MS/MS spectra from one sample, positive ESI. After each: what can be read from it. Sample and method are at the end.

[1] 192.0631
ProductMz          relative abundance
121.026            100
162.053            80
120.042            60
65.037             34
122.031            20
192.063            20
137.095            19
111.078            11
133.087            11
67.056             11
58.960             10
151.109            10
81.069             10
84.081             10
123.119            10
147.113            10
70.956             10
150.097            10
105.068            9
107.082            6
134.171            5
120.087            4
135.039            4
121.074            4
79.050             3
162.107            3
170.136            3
Ion formula probably C10H10NO3+. This scan alone may not settle the call. Much of the strong signal is not assigned to this ion. Eluted at 24.7 min.

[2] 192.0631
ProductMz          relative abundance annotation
121.027            100                C7H5O2+ (loss of C3H5NO)
65.039             80                 C5H5+
102.033            36                 C7H4N+ (loss of C3H6O3)
108.049            25
77.037             24                 C6H5+
58.960             24
93.029             17
120.044            14                 C7H6NO+ (loss of C3H4O2)
91.054             13                 C7H7+
125.057            12
116.053            12
165.069            12
56.963             12
132.041            12
67.055             12
72.045             12                 C3H6NO+
76.016             12
89.038             12                 C7H5+
105.066            11
79.052             10
94.054             9
123.011            5
65.073             5
121.074            5
81.915             4
123.075            3
102.090            2
122.014            2
58.980             2
Ion formula probably C10H10NO3+. Estimated probability 0.57. Eluted at 24.7 min.

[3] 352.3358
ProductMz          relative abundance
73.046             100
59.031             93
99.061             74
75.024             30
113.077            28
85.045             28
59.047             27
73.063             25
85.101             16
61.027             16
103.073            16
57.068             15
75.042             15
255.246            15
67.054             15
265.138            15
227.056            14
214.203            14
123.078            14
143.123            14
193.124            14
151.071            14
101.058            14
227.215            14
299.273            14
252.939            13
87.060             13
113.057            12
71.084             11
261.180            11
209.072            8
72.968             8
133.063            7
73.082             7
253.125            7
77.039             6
By mass alone: 85.101 C6H13+, 71.084 C5H11+, 67.054 C5H7+, 61.027 C2H5O2+. Eluted at 24.7 min.

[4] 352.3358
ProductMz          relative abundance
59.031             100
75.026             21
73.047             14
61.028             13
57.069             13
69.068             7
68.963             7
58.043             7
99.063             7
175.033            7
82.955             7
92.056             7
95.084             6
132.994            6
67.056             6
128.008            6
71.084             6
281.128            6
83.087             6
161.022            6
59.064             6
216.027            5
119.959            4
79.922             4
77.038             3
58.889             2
By mass alone: 95.084 C7H11+, 71.084 C5H11+, 69.068 C5H9+, 61.028 C2H5O2+, 57.069 C4H9+. Eluted at 24.7 min.

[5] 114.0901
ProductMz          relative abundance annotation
114.090            100                precursor
72.936             61
69.069             38                 C5H9+ (loss of CH3NO)
88.029             21
55.053             21                 C4H7+ (loss of C2H5NO)
86.058             19                 C4H8NO+ (loss of C2H4)
55.018             19                 C3H3O+ (loss of C3H9N)
72.081             19                 C4H10N+ (loss of C2H2O)
96.079             19                 C6H10N+ (loss of H2O)
79.053             19                 C6H7+ (loss of H2O + NH3)
56.964             19
59.929             4
69.103             2
72.984             1
88.070             1
57.933             1
Likely formula C6H11NO ([M+H]+, ion C6H12NO+). Estimated probability 0.83. Eluted at 24.7 min.
Chance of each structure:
- Caprolactam, OC1=NCCCCC1 as [M+H]+, p=0.11
- Leucine, CC(C)CC(N)C(=O)O as [M+H-H2O]+, p=0.06
- other, p=0.83

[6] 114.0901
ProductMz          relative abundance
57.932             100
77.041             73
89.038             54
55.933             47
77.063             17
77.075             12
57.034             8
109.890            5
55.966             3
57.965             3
Composition C6H12NO+; not identified further. This scan alone may not settle the call. Much of the strong signal is not assigned to this ion. Eluted at 24.7 min.

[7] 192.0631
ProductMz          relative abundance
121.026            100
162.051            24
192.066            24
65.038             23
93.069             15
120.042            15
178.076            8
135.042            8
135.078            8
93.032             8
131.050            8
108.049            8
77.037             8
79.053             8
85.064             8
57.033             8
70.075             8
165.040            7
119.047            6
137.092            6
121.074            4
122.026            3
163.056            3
Ion formula probably C10H10NO3+. This scan alone may not settle the call. Eluted at 24.8 min.

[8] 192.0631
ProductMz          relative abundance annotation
65.038             100                C5H5+
121.027            88                 C7H5O2+ (loss of C3H5NO)
77.038             75                 C6H5+
107.049            35                 C7H7O+ (loss of C3H3NO2)
120.043            30                 C7H6NO+ (loss of C3H4O2)
79.051             23
106.065            20                 C7H8N+ (loss of C3H2O3)
163.053            20
91.052             18
103.037            18                 C4H7O3+ (loss of C6H3N)
66.040             17
81.031             17
78.022             12
77.927             11
102.030            9
65.072             8
67.052             8
168.856            4
71.926             4
121.089            3
77.075             3
134.096            3
107.092            3
120.091            2
Likely formula C10H9NO3 ([M+H]+, ion C10H10NO3+). Estimated probability 0.79. Eluted at 24.8 min.

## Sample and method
Mass spectrometer: 6520 Quadrupole Time-of-Flight LC/MS
This injection: run type: blank
Project: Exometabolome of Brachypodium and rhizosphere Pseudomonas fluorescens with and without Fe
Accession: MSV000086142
